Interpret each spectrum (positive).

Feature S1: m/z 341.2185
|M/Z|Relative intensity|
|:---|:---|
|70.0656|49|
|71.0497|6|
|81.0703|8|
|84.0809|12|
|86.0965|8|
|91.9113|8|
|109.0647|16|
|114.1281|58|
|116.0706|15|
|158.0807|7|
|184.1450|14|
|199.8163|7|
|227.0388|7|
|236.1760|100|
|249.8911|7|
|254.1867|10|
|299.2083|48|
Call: Ranked ion formulas (unconfirmed): C16H29N4O4+, score 0.57. The first would be C16H28N4O4 as [M+H]+. Assuming C16H29N4O4+: assigned ions: 299.2083 C14H27N4O3+, 254.1867 C13H24N3O2+, 236.1760 C13H22N3O+, 184.1450 C9H18N3O+, 158.0807 C7H12NO3+, 116.0706 C5H10NO2+, 114.1281 C7H16N+, 109.0647 C7H9O+, 86.0965 C5H12N+, 84.0809 C5H10N+, 81.0703 C6H9+, 71.0497 C4H7O+, 70.0656 C4H8N+. Mass differences fit C2H2O to 299.2083. tR 195 s.

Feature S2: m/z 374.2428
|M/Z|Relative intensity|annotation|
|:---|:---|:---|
|57.0339|4|C3H5O+|
|60.0813|15|C3H10N+|
|67.0546|6|C5H7+|
|69.0702|12|C5H9+|
|71.0494|6|C4H7O+|
|79.0544|6|C6H7+|
|81.0699|7|C6H9+|
|83.0856|6|C6H11+|
|85.0286|20|C4H5O2+|
|93.0702|11|C7H9+|
|95.0857|9|C7H11+|
|97.0649|11|C6H9O+|
|107.0855|10|C8H11+|
|109.1013|5|C8H13+|
|110.0713|20|C5H8N3+|
|127.1117|6|C8H15O+|
|135.1169|51|C10H15+|
|144.1023|8|C7H14NO2+|
|149.1329|4|C11H17+|
|153.1276|22|C10H17O+|
|156.0770|78|C6H10N3O2+|
|171.1380|11|C10H19O2+|
|213.0753|6||
|219.1746|100|C15H23O+|
|220.1776|5||
|297.1691|17||
Call: Likely formula C21H31N3O3 ([M+H]+, ion C21H32N3O3+). Likely class: Carboxylic acids and derivatives. A better scan would help confirm this. tR 206 s.
Structure candidates for C21H31N3O3 [M+H]+, most likely first: CC(C)(C)c1cc(CNC(Cc2cnc[nH]2)C(=O)O)cc(C(C)(C)C)c1O (in silico), p=16%; none of these, p=84%

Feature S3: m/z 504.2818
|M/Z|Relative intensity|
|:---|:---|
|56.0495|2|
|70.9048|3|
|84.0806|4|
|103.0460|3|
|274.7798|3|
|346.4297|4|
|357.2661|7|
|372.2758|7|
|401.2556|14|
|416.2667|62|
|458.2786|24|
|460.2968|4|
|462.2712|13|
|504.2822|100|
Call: Mass differences fit C2H2O to 462.2712. Fragments with one fitting formula: 84.0806 C5H10N+. tR 194 s.

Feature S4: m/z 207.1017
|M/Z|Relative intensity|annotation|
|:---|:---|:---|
|91.0542|45|C7H7+|
|93.0700|8|C7H9+|
|105.0699|16|C8H9+|
|107.0855|8|C8H11+|
|109.0284|6|C6H5O2+ loss of C6H10O|
|109.0648|7|C7H9O+ loss of C5H6O2|
|109.1012|5|C8H13+ loss of C4H2O3|
|119.0492|78|C8H7O+ loss of C4H8O2|
|119.0856|20|C9H11+ loss of C3H4O3|
|133.1014|21|C10H13+ loss of C2H2O3|
|137.0597|5|C8H9O2+ loss of C4H6O|
|137.0962|14|C9H13O+ loss of C3H2O2|
|143.0860|10|C11H11+ loss of CH2O2 + H2O|
|145.1013|7|C11H13+ loss of CH2O3|
|147.0442|81|C9H7O2+ loss of C3H8O|
|147.0805|33|C10H11O+ loss of C2H4O2|
|147.1170|15||
|161.0964|50|C11H13O+ loss of CH2O2|
|161.1327|6||
|163.0391|21|C9H7O3+ loss of C3H8|
|165.0912|9|C10H13O2+ loss of C2H2O|
|174.0317|5||
|175.0390|100||
|176.0427|6||
|179.0697|8|C10H11O3+ loss of C2H4|
|179.1063|10|C11H15O2+ loss of CO|
|189.0912|15|C12H13O2+ loss of H2O|
|192.0417|15||
|207.1014|47|C12H15O3+ (precursor)|
Call: Composition C12H15O3+; not identified further. tR 193 s.

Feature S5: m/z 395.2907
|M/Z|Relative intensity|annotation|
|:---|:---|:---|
|67.0547|4||
|70.0654|4|C4H8N+|
|72.0811|66|C4H10N+|
|79.0544|5|C6H7+|
|81.0699|4|C6H9+|
|93.0699|6|C7H9+|
|95.0857|5|C7H11+|
|107.0856|14|C8H11+|
|109.1014|5|C8H13+|
|121.1013|15|C9H13+|
|147.0811|8|C10H11O+|
|150.0541|4|C8H8NO2+|
|152.0705|4||
|161.0966|4||
|178.0861|37|C10H12NO2+|
|187.1120|5|C13H15O+|
|201.0907|5|C13H13O2+|
|204.1020|5|C12H14NO2+|
|218.1183|14||
|225.1636|8||
|232.1339|17||
|243.1731|7||
|253.1569|8||
|266.1212|38||
|271.1684|6||
|290.0782|5||
|342.2441|19|C22H32NO2+ loss of 2 H2O + NH3|
|359.2679|27|C22H35N2O2+ loss of 2 H2O|
|360.2548|8|C22H34NO3+ loss of H2O + NH3|
|377.2798|100|C22H37N2O3+ loss of H2O|
|378.2831|8||
|395.2913|34|C22H39N2O4+ (precursor)|
Call: Likely formula C22H38N2O4 ([M+H]+, ion C22H39N2O4+). tR 200 s.

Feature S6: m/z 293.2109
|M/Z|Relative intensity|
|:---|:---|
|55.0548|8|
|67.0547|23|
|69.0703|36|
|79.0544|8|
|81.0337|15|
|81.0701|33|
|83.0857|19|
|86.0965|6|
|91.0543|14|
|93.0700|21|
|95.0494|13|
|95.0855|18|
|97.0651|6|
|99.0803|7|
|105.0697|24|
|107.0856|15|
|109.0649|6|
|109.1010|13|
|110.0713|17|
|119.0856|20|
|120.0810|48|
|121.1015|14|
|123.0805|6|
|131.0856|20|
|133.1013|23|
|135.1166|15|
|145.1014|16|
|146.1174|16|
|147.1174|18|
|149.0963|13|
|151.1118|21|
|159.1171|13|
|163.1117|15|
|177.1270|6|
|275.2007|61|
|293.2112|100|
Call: Mass differences fit H2O to 275.2007. Fragments with one fitting formula: 163.1117 C11H15O+, 159.1171 C12H15+, 151.1118 C10H15O+, 149.0963 C10H13O+, 147.1174 C11H15+, 145.1014 C11H13+, 135.1166 C10H15+, 133.1013 C10H13+, 131.0856 C10H11+, 123.0805 C8H11O+, 121.1015 C9H13+, 119.0856 C9H11+, 109.1010 C8H13+, 109.0649 C7H9O+, 107.0856 C8H11+, 105.0697 C8H9+, 99.0803 C6H11O+, 97.0651 C6H9O+, 95.0855 C7H11+, 95.0494 C6H7O+, 93.0700 C7H9+, 91.0543 C7H7+, 86.0965 C5H12N+, 83.0857 C6H11+, 81.0701 C6H9+, 81.0337 C5H5O+, 79.0544 C6H7+, 69.0703 C5H9+, 67.0547 C5H7+, 55.0548 C4H7+. tR 202 s.

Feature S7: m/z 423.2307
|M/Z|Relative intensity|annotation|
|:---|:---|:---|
|72.0811|23|C4H10N+|
|86.0968|4|C5H12N+|
|91.9113|6||
|100.0217|8|C4H6NS+|
|129.0775|4||
|131.0491|8|C9H7O+|
|147.0440|39|C9H7O2+|
|172.0790|6|C8H14NOS+|
|188.1072|7|C12H14NO+|
|204.1026|38|C12H14NO2+|
|205.1054|6||
|213.1053|10|C10H17N2OS+|
|259.1095|7||
|276.2064|8||
|377.2204|6||
|423.2325|100|C22H35N2O4S+ (precursor)|
Call: Ion formula probably C22H35N2O4S+. tR 207 s.

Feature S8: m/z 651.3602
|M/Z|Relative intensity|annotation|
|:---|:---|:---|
|86.0966|53|C5H12N+|
|91.9126|9||
|116.0706|48|C5H10NO2+|
|120.0811|37|C8H10N+|
|194.1178|8|C11H16NO2+|
|212.1287|42|C11H18NO3+|
|213.7814|7||
|228.1019|25|C14H14NO2+|
|229.1553|34|C11H21N2O3+|
|230.1384|11|C11H20NO4+|
|233.1661|7||
|246.1123|8|C14H16NO3+|
|261.1587|10||
|264.1233|70|C14H18NO4+|
|296.1914|6||
|311.1749|95|C19H23N2O2+|
|339.1708|40|C20H23N2O3+|
|341.1864|100|C20H25N2O3+|
|359.1969|71|C20H27N2O4+|
|369.1827|44||
|387.1910|26|C21H27N2O5+|
|452.2539|13||
|482.2645|12||
Call: Ion formula probably C32H51N4O10+. tR 205 s.

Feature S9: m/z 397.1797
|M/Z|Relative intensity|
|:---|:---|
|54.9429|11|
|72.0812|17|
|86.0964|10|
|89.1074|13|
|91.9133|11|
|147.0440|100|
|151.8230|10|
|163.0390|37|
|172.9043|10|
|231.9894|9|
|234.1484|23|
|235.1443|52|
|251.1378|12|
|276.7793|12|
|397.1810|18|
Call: Fragments with one fitting formula: 89.1074 C4H13N2+, 86.0964 C5H12N+, 72.0812 C4H10N+. tR 197 s.

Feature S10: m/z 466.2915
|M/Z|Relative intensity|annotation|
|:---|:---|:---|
|95.0604|3||
|110.0713|82|C5H8N3+|
|156.0769|100|C6H10N3O2+|
|466.2910|41|C24H40N3O6+ (precursor)|
Call: Ion formula probably C24H40N3O6+. Likely class: Carboxylic acids and derivatives. tR 203 s.

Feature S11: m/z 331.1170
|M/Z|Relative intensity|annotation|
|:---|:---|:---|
|79.0549|7|C6H7+|
|84.0808|8||
|85.0282|9|C4H5O2+|
|161.0604|8|C10H9O2+|
|203.0698|7|C12H11O3+|
|211.0749|11|C14H11O2+|
|239.0697|36|C15H11O3+ loss of C3H8O3|
|253.0844|23||
|271.0962|100|C16H15O4+ loss of C2H4O2|
|313.1075|54|C18H17O5+ loss of H2O|
Call: Likely formula C18H18O6 ([M+H]+, ion C18H19O6+). tR 195 s.

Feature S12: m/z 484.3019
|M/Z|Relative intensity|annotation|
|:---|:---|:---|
|95.0605|9|C5H7N2+|
|110.0713|72|C5H8N3+|
|111.9295|4||
|112.0874|7|C5H10N3+|
|125.8739|4||
|156.0764|37|C6H10N3O2+|
|203.8002|4||
|225.0917|4|C15H13O2+|
|263.0813|23|C16H11N2O2+|
|264.8084|5||
|281.0913|9||
|309.0857|9||
|312.1909|24|C15H26N3O4+|
|414.3696|5||
|438.2954|16|C23H40N3O5+ loss of CH2O2|
|484.3027|100|C24H42N3O7+ (precursor)|
Call: Likely formula C24H41N3O7 ([M+H]+, ion C24H42N3O7+). Likely class: Carboxylic acids and derivatives. tR 199 s.
Structure candidates for C24H41N3O7 [M+H]+, most likely first: CC(CCCCCCCCCC(=O)NC(Cc1cnc[nH]1)C(=O)O)OC1OC(C)C(O)CC1O (in silico), p=11%; none of these, p=89%

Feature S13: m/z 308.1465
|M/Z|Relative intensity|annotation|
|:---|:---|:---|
|79.0545|2|C6H7+|
|81.0703|3|C6H9+|
|91.9116|2||
|123.1164|2|C9H15+|
|141.0786|2||
|147.0590|2||
|156.9559|2||
|160.0790|3||
|160.1283|2||
|238.0687|4|C9H13NNaO5+ loss of C5H10|
|251.1254|10|C12H20NaO4+ loss of C2H3NO|
|308.1468|100|C14H23NNaO5+ (precursor)|
Call: Ion formula probably C14H23NNaO5+. tR 203 s.

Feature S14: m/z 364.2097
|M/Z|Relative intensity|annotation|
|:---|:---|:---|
|102.0371|1||
|154.0842|2|C6H13NNaO2+|
|232.1321|1||
|233.1150|4|C12H18NaO3+|
|238.7843|1||
|251.1251|12|C12H20NaO4+|
|252.1307|1||
|274.1747|1||
|346.1997|32|C18H29NNaO4+ loss of H2O|
|346.2421|1||
|347.2010|1||
|364.2102|100|C18H31NNaO5+ (precursor)|
Call: Likely formula C18H31NO5 ([M+Na]+, ion C18H31NNaO5+). tR 199 s.

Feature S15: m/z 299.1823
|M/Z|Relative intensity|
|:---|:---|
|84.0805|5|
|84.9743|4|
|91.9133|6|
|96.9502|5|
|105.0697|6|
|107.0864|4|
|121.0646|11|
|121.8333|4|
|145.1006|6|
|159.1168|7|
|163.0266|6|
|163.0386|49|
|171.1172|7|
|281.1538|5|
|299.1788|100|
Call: Fragments with one fitting formula: 171.1172 C13H15+, 159.1168 C12H15+, 145.1006 C11H13+, 105.0697 C8H9+, 84.0805 C5H10N+. tR 197 s.

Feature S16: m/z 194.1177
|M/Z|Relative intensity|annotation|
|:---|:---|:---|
|58.0656|16|C3H8N+|
|135.0441|60|C8H7O2+ loss of C3H9N|
|147.1168|2||
|194.1176|100|C11H16NO2+ (precursor)|
Call: Likely formula C11H15NO2 ([M+H]+, ion C11H16NO2+). tR 203 s.
Structure candidates for C11H15NO2 [M+H]+, most likely first: 1,3-Benzodioxolylbutanamine, CCC(N)Cc1ccc2c(c1)OCO2, p=7%; 3-[[ethyl(methyl)amino]methyl]benzoic acid, CCN(C)Cc1cccc(C(=O)O)c1, p=4%; none of these, p=89%

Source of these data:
Species: Mus musculus
MS platform: Q Exactive
Study design: Male C57BL/6N mice were immunized with heat-killed Mycobacterium vaccae or vehicle, then kept under normal light:dark cycles or chronic disruption of rhythms, with some exposed to social defeat. Fecal metabolomes were profiled by LC-MS/MS on days -1, 48 and 62 to test effects of immunization and rhythm disruption.
Method: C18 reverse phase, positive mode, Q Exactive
Setting: normal light:dark cycle
Material: feces
Treatment: heat-killed Mycobacterium vaccae immunization (vs vehicle)
Social defeat: SD
Latitude and longitude as deposited: 40.10 N, 107.25 W
Time: day 62
Strain: C57BL/6N
Dataset: ONR Primary - Stool
MassIVE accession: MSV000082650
